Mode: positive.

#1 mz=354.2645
- large, over 30%: 253.1437 [C14H21O4+] / 221.1177 / 193.1225 [C12H17O2+]
- medium, 5 to 30%: 103.0754 [C5H11O2+] / 321.2422 / 308.9006 / 303.2321 / 254.1473 / 335.2579 / 222.1211 / 151.1118 [C10H15O+]
ID: C20H36NO4+; most likely C20H32O4 as [M+NH4]+. No structure assigned. tR 6.7 min.

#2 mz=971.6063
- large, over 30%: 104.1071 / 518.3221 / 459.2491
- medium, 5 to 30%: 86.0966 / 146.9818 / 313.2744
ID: Small ions: 104.1071 C5H14NO+, 86.0966 C5H12N+. tR 6.2 min.

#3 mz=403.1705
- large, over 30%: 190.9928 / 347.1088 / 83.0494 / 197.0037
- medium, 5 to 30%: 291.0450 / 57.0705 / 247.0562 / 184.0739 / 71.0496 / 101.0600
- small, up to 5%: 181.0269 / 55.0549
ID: Mass differences fit C4H8 to 347.1088. Small ions: 101.0600 C5H9O2+, 83.0494 C5H7O+, 71.0496 C4H7O+, 57.0705 C4H9+. tR 6.4 min.

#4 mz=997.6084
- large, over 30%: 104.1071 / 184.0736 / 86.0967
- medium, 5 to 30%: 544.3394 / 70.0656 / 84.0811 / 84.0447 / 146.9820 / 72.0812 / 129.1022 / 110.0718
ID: Small ions: 129.1022 C6H13N2O+, 104.1071 C5H14NO+, 86.0967 C5H12N+, 84.0811 C5H10N+, 84.0447 C4H6NO+, 72.0812 C4H10N+, 70.0656 C4H8N+. tR 6.1 min.

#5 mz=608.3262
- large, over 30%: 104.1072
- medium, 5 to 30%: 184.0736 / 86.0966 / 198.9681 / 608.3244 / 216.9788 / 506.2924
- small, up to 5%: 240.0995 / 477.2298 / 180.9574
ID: Small ions: 104.1072 C5H14NO+, 86.0966 C5H12N+. tR 6.8 min.

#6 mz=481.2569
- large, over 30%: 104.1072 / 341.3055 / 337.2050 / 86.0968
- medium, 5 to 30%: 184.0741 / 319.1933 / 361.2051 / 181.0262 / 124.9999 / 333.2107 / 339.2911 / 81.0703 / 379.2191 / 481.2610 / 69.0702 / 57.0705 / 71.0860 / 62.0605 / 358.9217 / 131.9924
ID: Small ions: 104.1072 C5H14NO+, 86.0968 C5H12N+, 81.0703 C6H9+, 71.0860 C5H11+, 69.0702 C5H9+, 62.0605 C2H8NO+, 57.0705 C4H9+. tR 6.6 min.

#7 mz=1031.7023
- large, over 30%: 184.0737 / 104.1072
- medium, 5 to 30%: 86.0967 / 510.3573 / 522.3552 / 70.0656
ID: Small ions: 104.1072 C5H14NO+, 86.0967 C5H12N+, 70.0656 C4H8N+. tR 6.5 min.

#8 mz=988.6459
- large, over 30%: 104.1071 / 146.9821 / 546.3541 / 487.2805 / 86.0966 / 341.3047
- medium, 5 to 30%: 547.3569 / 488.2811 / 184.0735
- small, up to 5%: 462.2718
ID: Small ions: 104.1071 C5H14NO+, 86.0966 C5H12N+. tR 6.8 min.

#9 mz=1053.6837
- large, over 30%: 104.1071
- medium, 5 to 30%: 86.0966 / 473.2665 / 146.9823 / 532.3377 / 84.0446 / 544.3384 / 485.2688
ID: Small ions: 104.1071 C5H14NO+, 86.0966 C5H12N+, 84.0446 C4H6NO+. tR 6.5 min.

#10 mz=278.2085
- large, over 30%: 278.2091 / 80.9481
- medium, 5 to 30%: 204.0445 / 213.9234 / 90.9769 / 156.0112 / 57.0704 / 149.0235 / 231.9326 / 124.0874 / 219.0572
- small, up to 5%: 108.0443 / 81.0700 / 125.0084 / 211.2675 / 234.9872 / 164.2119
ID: Small ions: 81.0700 C6H9+, 57.0704 C4H9+. tR 5.5 min.

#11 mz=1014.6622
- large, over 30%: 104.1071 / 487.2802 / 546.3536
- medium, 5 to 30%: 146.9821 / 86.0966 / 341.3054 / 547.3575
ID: Small ions: 104.1071 C5H14NO+, 86.0966 C5H12N+. tR 6.8 min.

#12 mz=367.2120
- large, over 30%: 85.0286 [C4H5O2+] / 221.1177 [C13H17O3+]
- medium, 5 to 30%: 175.1122 [C12H15O+] / 161.0966 [C11H13O+] / 101.0236 [C4H5O3+] / 203.1076 [C13H15O2+] / 90.9768 / 277.1801 [C17H25O3+ loss of C3H6O3]
ID: Ion formula probably C20H31O6+. tR 5.8 min.

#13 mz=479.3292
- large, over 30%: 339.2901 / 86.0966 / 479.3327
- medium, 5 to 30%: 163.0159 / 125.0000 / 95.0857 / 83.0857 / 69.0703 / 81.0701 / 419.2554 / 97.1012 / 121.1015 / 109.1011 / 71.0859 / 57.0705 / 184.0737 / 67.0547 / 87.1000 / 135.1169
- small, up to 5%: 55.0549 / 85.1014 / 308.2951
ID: Small ions: 135.1169 C10H15+, 121.1015 C9H13+, 109.1011 C8H13+, 97.1012 C7H13+, 95.0857 C7H11+, 86.0966 C5H12N+, 83.0857 C6H11+, 81.0701 C6H9+, 71.0859 C5H11+, 69.0703 C5H9+, 67.0547 C5H7+, 57.0705 C4H9+. tR 6.3 min.

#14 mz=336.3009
- large, over 30%: 74.0716 / 336.3002 [C20H38N3O+ precursor]
- medium, 5 to 30%: 75.0557 [C2H7N2O+] / 81.0701 [C6H9+] / 102.0916 [C5H12NO+]
- small, up to 5%: 123.1170 [C9H15+] / 109.1017 [C8H13+] / 57.0454 [C2H5N2+] / 202.1078 / 95.0858 [C7H11+]
ID: Ion formula probably C20H38N3O+. tR 6.5 min.

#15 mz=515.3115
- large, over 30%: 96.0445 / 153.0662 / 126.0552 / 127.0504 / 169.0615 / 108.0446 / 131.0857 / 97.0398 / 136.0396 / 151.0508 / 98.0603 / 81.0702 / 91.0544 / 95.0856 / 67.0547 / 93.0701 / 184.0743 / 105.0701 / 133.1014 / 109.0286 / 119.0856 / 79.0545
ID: Tentative formulas, best first: C29H43N2O6+, score 0.64. If C29H43N2O6+: peaks explained: 169.0615 C7H9N2O3+, 153.0662 C7H9N2O2+, 151.0508 C7H7N2O2+, 136.0396 C7H6NO2+, 133.1014 C10H13+, 131.0857 C10H11+, 127.0504 C5H7N2O2+, 126.0552 C6H8NO2+, 119.0856 C9H11+, 109.0286 C6H5O2+, 108.0446 C6H6NO+, 105.0701 C8H9+, 98.0603 C5H8NO+, 97.0398 C4H5N2O+, 96.0445 C5H6NO+, 95.0856 C7H11+, 93.0701 C7H9+, 91.0544 C7H7+, 81.0702 C6H9+, 79.0545 C6H7+, 67.0547 C5H7+. tR 6.8 min.

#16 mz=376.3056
- large, over 30%: 135.1171 [C10H15+] / 151.0972 [C6H15O4+] / 191.1800 [C14H23+] / 95.0858 [C7H11+]
- medium, 5 to 30%: 89.0598 / 109.1011 [C8H13+] / 107.0856 [C8H11+] / 57.0705 [C4H9+] / 121.1012 [C9H13+] / 153.1277 [C10H17O+] / 93.0698 [C7H9+] / 302.2528 / 133.0862 / 119.0854 [C9H11+] / 334.4073 / 232.9300 / 159.0037 / 153.8294 / 50.9116
ID: C20H42NO5+; most likely C20H38O5 as [M+NH4]+. No structure assigned. tR 5.6 min.

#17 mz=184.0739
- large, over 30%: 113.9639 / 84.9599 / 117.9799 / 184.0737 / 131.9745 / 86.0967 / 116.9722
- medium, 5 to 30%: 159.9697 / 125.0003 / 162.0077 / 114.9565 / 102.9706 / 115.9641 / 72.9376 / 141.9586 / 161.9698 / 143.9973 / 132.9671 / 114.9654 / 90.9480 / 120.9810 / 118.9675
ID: The ion is C5H15NO4P+. Much of the strong signal is not assigned to this ion. tR 6.8 min.

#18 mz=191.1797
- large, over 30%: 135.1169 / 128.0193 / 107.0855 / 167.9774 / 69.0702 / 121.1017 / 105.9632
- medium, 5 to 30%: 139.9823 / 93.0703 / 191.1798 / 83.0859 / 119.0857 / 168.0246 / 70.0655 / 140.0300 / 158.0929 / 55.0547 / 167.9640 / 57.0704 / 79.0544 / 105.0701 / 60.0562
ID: Mass differences fit C4H8 to 135.1169. Small ions: 135.1169 C10H15+, 121.1017 C9H13+, 119.0857 C9H11+, 107.0855 C8H11+, 105.0701 C8H9+, 93.0703 C7H9+, 83.0859 C6H11+, 79.0544 C6H7+, 69.0702 C5H9+, 57.0704 C4H9+, 55.0547 C4H7+. tR 5.6 min.

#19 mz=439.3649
- large, over 30%: 439.3650 [C24H47N4O3+ precursor] / 158.0928 [C6H12N3O2+] / 175.1194 [C6H15N4O2+] / 60.0561
- medium, 5 to 30%: 70.0656 [C4H8N+] / 116.0706 [C5H10NO2+] / 299.2584 [C18H35O3+] / 422.3390 [C24H44N3O3+ loss of NH3] / 112.0869 [C5H10N3+]
- small, up to 5%: 276.0693 / 324.3052 / 62.0604 / 130.0976 [C5H12N3O+] / 431.0706
ID: Probably FA 18:1 amide of arginine, C24H46N4O3, as [M+H]+. tR 5.9 min.

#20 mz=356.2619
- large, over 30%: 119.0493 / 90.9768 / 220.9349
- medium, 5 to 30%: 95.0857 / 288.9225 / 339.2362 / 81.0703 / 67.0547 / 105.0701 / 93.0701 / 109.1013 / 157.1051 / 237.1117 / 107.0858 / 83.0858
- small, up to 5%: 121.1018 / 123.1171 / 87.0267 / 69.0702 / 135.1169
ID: Mass differences fit NH3 to 339.2362. Small ions: 109.1013 C8H13+, 107.0858 C8H11+, 105.0701 C8H9+, 95.0857 C7H11+, 93.0701 C7H9+, 83.0858 C6H11+, 81.0703 C6H9+, 67.0547 C5H7+. tR 5.9 min.

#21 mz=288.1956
- large, over 30%: 167.1434 [C11H19O+]
- medium, 5 to 30%: 260.2010 [C17H26NO+ loss of CO] / 57.0340 [C3H5O+] / 90.9768 / 125.0963 [C8H13O+] / 214.1595 [C15H20N+ loss of C3H6O2] / 184.0734 / 109.1014 [C8H13+] / 122.0602 [C7H8NO+] / 81.0702 [C6H9+]
- small, up to 5%: 185.1537 [C11H21O2+] / 149.1324 [C11H17+] / 86.0966 [C5H12N+] / 69.0703 [C5H9+] / 242.1905 [C17H24N+ loss of CH2O2] / 95.0856 [C7H11+] / 240.0998 / 67.0547 [C5H7+] / 168.1467
ID: Ion formula probably C18H26NO2+. tR 6.0 min.

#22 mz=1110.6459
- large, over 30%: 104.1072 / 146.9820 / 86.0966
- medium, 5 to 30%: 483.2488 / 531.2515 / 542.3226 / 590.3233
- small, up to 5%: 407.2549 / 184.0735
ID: Small ions: 104.1072 C5H14NO+, 86.0966 C5H12N+. tR 6.0 min.
